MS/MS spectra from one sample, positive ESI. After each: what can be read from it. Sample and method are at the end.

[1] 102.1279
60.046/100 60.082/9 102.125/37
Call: Best ion formula, uncertain: C6H16N+. Retention 0.1 min.

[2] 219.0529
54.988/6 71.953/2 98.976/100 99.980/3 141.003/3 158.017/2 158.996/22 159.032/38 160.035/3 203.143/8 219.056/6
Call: Reads as metal adduct ion. Confidence 0.60. Retention 0.1 min.

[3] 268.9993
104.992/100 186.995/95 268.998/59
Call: Reads as salt cluster ion (C6H9O6Na4+). Confidence 0.97. Retention 0.4 min.

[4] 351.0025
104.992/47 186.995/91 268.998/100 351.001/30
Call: Reads as salt cluster ion (C8H12O8Na5+). Confidence 0.88. Retention 0.4 min.

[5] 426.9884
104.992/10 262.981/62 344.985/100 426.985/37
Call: Reads as inorganic or metal-containing ion. Confidence 0.80. Retention 0.4 min.

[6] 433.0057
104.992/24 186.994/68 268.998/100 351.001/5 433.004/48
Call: Reads as salt cluster ion (C10H15O10Na6+). Confidence 0.83. Retention 0.4 min.

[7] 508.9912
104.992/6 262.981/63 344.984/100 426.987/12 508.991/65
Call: Reads as inorganic or metal-containing ion. Confidence 0.80. Retention 0.4 min.

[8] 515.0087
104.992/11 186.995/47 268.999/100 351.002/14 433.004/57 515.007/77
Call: Reads as salt cluster ion (C12H18O12Na7+). Confidence 0.92. Retention 0.4 min.

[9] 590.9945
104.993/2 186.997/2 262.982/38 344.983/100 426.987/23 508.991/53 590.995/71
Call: Reads as inorganic or metal-containing ion. Confidence 0.80. Retention 0.4 min.

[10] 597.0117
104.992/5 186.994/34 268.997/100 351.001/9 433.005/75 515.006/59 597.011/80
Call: Reads as salt cluster ion (C14H21O14Na8+). Confidence 0.87. Retention 0.4 min.

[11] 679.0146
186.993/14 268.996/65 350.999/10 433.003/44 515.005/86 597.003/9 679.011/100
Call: Reads as salt cluster ion (C16H24O16Na9+). Confidence 0.87. Retention 0.4 min.

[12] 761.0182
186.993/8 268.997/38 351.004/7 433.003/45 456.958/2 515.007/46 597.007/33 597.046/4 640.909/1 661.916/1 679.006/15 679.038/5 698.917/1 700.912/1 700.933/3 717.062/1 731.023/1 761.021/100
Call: Reads as salt cluster ion (C18H27O18Na10+). Confidence 0.86. Retention 0.4 min.

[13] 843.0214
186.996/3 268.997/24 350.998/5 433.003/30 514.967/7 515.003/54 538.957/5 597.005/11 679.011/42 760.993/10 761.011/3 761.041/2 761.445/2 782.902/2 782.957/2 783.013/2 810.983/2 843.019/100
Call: Reads as salt cluster ion (C20H30O20Na11+). Confidence 0.83. Retention 0.4 min.

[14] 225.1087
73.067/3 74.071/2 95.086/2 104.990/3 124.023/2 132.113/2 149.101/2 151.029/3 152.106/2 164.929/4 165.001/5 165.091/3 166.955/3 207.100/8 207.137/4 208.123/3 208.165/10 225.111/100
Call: Best ion formula, uncertain: C10H18NaO4+. The call may need more than this one scan. Retention 0.4 min.

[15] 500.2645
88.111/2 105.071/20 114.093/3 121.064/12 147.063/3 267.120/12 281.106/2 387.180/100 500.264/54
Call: Tentative formulas, best first: C28H38NO7+ 0.27. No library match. Retention 0.5 min.

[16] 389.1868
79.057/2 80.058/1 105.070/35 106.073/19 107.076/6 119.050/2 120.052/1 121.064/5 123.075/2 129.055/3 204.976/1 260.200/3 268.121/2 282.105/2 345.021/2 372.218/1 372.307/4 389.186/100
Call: Ion C22H27O6+, likely [M+H]+ of C22H26O6; structure open. The selected precursor is its M+2 isotope peak. Confidence 0.76. Retention 0.5 min.

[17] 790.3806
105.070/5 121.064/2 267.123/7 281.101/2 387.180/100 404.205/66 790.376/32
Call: Ion C44H56NO12+, likely [2M+NH4]+ of C22H26O6; structure open. This ion alone may not settle the call. Confidence 0.79. Retention 0.5 min.
Peaks:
m/z 105.070 C8H9+
m/z 267.123 C14H19O5+
m/z 387.180 C22H27O6+
m/z 404.205 C22H30NO6+
m/z 790.376 C44H56NO12+ precursor

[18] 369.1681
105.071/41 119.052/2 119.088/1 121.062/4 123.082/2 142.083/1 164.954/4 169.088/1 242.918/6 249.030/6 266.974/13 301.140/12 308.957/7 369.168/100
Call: Best ion formula, uncertain: C22H25O5+. Confidence 0.70. Retention 0.6 min.
Peaks:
m/z 105.071 C8H9+
m/z 123.082 C8H11O+
m/z 301.140 C18H21O4+
m/z 369.168 C22H25O5+ precursor

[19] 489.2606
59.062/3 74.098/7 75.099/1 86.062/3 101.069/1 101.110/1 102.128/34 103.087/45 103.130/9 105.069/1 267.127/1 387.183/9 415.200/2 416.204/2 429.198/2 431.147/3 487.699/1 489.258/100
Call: By mass alone: 103.087 C4H11N2O+, 102.128 C6H16N+, 59.062 C2H7N2+. No formula scored well. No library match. Retention 0.6 min.

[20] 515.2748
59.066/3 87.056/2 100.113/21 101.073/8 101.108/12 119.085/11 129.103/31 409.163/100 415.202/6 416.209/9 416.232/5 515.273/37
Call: By mass alone: 101.108 C5H13N2+, 100.113 C6H14N+. No formula scored well. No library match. Retention 0.6 min.

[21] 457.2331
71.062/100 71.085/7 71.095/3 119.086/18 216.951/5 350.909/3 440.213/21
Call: By mass alone: 71.085 C5H11+, 71.062 C3H7N2+. No formula scored well. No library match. Retention 0.6 min.

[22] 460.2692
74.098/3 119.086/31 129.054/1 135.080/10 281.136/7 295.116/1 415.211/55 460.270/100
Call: Best ion formula, uncertain: C26H38NO6+. Confidence 0.59. Retention 0.6 min.
Peaks:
m/z 74.098 C4H12N+
m/z 119.086 C9H11+
m/z 135.080 C9H11O+
m/z 281.136 C15H21O5+
m/z 415.211 C24H31O6+
m/z 460.270 C26H38NO6+ precursor

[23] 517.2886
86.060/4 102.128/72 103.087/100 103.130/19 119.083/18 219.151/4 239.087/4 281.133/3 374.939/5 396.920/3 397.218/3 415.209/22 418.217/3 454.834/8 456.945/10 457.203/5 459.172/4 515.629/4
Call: By mass alone: 103.087 C4H11N2O+, 102.128 C6H16N+. No formula scored well. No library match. Retention 0.7 min.

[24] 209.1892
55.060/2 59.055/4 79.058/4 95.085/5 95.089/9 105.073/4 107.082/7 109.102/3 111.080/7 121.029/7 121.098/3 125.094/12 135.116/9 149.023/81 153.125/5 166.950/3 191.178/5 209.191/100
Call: Ion C14H25O+, likely [M+H]+ of C14H24O; structure open. Retention 0.8 min.

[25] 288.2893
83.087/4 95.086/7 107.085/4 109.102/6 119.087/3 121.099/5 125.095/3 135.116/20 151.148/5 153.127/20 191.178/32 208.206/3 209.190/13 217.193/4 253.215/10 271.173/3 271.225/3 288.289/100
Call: By mass alone: 83.087 C6H11+. Tentative formulas, best first: C17H38NO2+ 0.14. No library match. Retention 0.8 min.

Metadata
Run type: standard
Material: lipid standards
Method: positive mode QTOF
Study: Metabolomics Workbench ST000677 - GNPS - Nonalcoholic steatohepatitis (NASH) changes with S.Q. Leptin administrations
MassIVE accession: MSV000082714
